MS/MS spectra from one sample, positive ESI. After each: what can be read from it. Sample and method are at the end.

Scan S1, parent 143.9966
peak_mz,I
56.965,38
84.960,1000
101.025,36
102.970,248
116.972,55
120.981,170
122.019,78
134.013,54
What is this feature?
Reads as inorganic or metal-containing ion. Estimated probability 0.80. Observed at 0.2 min.

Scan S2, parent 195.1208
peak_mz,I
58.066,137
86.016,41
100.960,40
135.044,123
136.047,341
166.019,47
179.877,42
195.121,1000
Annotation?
Composition C11H16NO2+; not identified further. What was isolated is the M+1 isotope of that ion. Observed at 0.2 min.

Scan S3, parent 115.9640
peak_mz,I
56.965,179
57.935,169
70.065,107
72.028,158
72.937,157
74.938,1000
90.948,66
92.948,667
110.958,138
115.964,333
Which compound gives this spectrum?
Reads as inorganic or metal-containing ion. This scan alone may not settle the call. Estimated probability 0.78. Observed at 0.2 min.

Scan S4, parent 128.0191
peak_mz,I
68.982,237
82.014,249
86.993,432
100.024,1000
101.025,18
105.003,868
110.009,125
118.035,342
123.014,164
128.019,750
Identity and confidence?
Probably not a sample metabolite as such: magnesium adduct ion, MgC3H6NO3+. Estimated probability 0.73. Observed at 0.2 min.

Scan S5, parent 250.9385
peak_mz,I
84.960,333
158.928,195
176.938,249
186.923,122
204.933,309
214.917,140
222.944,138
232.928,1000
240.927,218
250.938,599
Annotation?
Reads as inorganic or metal-containing ion. Estimated probability 0.80. Observed at 0.2 min.

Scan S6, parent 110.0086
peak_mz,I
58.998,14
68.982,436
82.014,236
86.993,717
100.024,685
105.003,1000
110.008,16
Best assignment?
Probably not a sample metabolite as such: magnesium adduct ion, MgC3H4NO2+. Estimated probability 0.97. Observed at 0.2 min.

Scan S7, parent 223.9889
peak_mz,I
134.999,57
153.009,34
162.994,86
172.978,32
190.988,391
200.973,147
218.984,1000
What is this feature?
Reads as metal adduct ion. Estimated probability 0.58. Observed at 0.3 min.

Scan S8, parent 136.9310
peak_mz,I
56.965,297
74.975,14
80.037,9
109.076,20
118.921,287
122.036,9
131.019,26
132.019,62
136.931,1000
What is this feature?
Precursor loses H2O to 118.921, HPO3 to 56.965. Formula: undetermined. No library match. Observed at 0.3 min.

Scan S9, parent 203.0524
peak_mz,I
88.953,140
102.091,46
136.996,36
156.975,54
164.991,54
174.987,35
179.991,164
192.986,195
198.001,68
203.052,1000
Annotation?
Ion formula probably C6H12NaO6+. This scan alone may not settle the call. Observed at 0.3 min.

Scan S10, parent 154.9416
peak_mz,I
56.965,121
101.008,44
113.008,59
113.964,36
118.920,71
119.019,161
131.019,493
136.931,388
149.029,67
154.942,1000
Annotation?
Reads as inorganic or metal-containing ion. This scan alone may not settle the call. Estimated probability 0.78. Observed at 0.3 min.

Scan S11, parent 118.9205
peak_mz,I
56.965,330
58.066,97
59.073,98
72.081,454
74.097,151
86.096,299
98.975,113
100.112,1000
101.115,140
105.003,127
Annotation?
Formula: undetermined. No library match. Observed at 0.3 min.

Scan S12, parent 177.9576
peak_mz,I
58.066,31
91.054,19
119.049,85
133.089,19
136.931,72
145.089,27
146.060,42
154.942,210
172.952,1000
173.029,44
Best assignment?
Reads as inorganic or metal-containing ion. Estimated probability 0.80. Observed at 0.3 min.

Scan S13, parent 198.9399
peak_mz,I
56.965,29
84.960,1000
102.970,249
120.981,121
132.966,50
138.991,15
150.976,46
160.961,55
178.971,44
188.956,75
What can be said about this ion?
Reads as inorganic or metal-containing ion. Estimated probability 0.80. Observed at 0.3 min.

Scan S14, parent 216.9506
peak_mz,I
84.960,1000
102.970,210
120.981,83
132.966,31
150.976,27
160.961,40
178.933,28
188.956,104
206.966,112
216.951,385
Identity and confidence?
Reads as inorganic or metal-containing ion. Estimated probability 0.80. Observed at 0.3 min.

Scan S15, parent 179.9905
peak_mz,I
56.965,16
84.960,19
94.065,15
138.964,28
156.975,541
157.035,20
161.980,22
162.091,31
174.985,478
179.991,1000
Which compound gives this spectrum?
Reads as inorganic or metal-containing ion. Estimated probability 0.80. Observed at 0.3 min.

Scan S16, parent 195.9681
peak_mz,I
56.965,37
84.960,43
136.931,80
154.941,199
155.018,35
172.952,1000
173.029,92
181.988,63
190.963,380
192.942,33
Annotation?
Reads as inorganic or metal-containing ion. Estimated probability 0.80. Observed at 0.3 min.

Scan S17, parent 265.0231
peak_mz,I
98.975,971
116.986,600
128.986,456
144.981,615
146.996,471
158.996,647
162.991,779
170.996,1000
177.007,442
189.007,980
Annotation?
Probably not a sample metabolite as such: calcium adduct ion, CaC7H13O8+. Estimated probability 0.97. Observed at 0.3 min.

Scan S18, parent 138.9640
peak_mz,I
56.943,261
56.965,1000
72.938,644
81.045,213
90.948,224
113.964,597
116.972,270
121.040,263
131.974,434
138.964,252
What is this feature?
Reads as inorganic or metal-containing ion. Estimated probability 0.80. Observed at 0.3 min.

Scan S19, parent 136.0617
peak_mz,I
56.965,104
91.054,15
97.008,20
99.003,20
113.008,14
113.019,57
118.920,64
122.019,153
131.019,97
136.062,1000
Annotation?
Composition C5H6N5+; not identified further. Observed at 0.3 min.

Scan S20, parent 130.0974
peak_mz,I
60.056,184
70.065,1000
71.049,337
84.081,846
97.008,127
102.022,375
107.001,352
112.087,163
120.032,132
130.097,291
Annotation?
Composition C5H12N3O+; not identified further. Possibly formed in the source. Observed at 0.3 min.

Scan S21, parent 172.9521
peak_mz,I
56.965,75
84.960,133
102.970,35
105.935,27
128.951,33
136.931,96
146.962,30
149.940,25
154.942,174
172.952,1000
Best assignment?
Reads as inorganic or metal-containing ion. Estimated probability 0.80. Observed at 0.3 min.

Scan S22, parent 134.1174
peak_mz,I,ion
58.066,39,C3H8N+
60.081,35,C3H10N+
84.960,85,
86.097,125,C5H12N+
92.900,70,
97.007,43,
102.091,837,C5H12NO+
111.023,58,
120.023,67,
134.117,1000,precursor
Which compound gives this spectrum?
Ion formula probably C6H16NO2+. This scan alone may not settle the call. Estimated probability 0.72. Observed at 0.4 min.

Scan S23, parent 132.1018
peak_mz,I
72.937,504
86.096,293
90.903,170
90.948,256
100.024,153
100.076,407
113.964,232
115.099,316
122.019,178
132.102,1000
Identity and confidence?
Ion C6H14NO2+, likely [M+H]+ of C6H13NO2; structure open. Observed at 0.4 min.

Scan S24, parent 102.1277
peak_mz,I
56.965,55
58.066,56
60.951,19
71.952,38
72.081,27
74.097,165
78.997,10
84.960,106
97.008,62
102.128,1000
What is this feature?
[M+H]+ of C6H15N, probably Triethylamine, CCN(CC)CC. Observed at 0.4 min.

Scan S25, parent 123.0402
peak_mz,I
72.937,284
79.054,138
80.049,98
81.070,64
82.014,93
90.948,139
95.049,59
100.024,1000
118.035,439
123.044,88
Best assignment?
Probably not a sample metabolite as such: magnesium adduct ion, MgC4H7N2O+. This scan alone may not settle the call. Estimated probability 0.90. Observed at 0.4 min.

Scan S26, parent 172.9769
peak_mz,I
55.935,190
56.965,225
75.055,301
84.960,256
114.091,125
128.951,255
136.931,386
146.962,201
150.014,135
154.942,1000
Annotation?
Reads as inorganic or metal-containing ion. Estimated probability 0.65. Observed at 0.4 min.

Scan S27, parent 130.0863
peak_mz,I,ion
60.056,188,
70.065,1000,C4H8N+
71.049,366,C4H7O+
84.044,116,C4H6NO+
84.081,588,C5H10N+
97.008,339,
102.022,230,
107.001,229,
112.087,129,
130.086,211,precursor
Identity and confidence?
Composition C6H12NO2+; not identified further. This scan alone may not settle the call. Estimated probability 0.97. Observed at 0.4 min.

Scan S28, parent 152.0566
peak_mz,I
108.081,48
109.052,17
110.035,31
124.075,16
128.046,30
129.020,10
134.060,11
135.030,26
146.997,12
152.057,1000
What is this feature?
Composition C5H6N5O+; not identified further. Observed at 0.4 min.

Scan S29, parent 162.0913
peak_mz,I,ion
70.065,39,C4H8N+
84.960,27,
103.039,12,
105.033,175,C7H5O+
120.081,167,C8H10N+
134.096,21,C9H12N+
144.081,40,C10H10N+
147.068,43,C9H9NO+•
156.975,93,
162.091,1000,precursor
What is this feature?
Ion C10H12NO+, likely [M+H]+ of C10H11NO; structure open. Estimated probability 0.74. Observed at 0.4 min.

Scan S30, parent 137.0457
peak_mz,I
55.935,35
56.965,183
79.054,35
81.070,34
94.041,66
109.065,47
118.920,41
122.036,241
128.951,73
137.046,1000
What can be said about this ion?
Ion formula probably C5H5N4O+. This scan alone may not settle the call. Observed at 0.4 min.

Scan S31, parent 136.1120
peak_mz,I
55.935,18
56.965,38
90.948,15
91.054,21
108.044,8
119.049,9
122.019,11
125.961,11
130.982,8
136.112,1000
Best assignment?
Ion formula probably C9H14N+. Observed at 0.5 min.

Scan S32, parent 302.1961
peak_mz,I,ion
73.883,54,
102.091,1000,C5H12NO+
123.117,220,C9H15+
146.170,66,
151.039,89,C8H7O3+
192.160,77,C9H22NO3+
202.108,152,C9H16NO4+
302.196,547,precursor
Best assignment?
Ion C15H28NO5+, likely [M+H]+ of C15H27NO5; structure open. Estimated probability 0.74. Observed at 0.6 min.
Candidates for C15H27NO5 [M+H]+, with the chance of each: CC1(C)CC(OC(=O)CCC(=O)O)CC(C)(C)N1CCO: 0.24; CC1(C)CC(O)CC(C)(C)N1C(CCCC(=O)O)C(=O)O (in silico): 0.03; other: 0.73

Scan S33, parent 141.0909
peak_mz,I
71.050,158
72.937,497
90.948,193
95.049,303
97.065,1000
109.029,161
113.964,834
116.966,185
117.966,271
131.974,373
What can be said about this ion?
Composition C8H13O2+; not identified further. Observed at 0.6 min.

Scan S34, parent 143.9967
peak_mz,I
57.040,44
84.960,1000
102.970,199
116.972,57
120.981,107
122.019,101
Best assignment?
Reads as inorganic or metal-containing ion. Estimated probability 0.80. Observed at 0.6 min.

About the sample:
Source given for the study: environmental samples
Instrument: Q Exactive
Study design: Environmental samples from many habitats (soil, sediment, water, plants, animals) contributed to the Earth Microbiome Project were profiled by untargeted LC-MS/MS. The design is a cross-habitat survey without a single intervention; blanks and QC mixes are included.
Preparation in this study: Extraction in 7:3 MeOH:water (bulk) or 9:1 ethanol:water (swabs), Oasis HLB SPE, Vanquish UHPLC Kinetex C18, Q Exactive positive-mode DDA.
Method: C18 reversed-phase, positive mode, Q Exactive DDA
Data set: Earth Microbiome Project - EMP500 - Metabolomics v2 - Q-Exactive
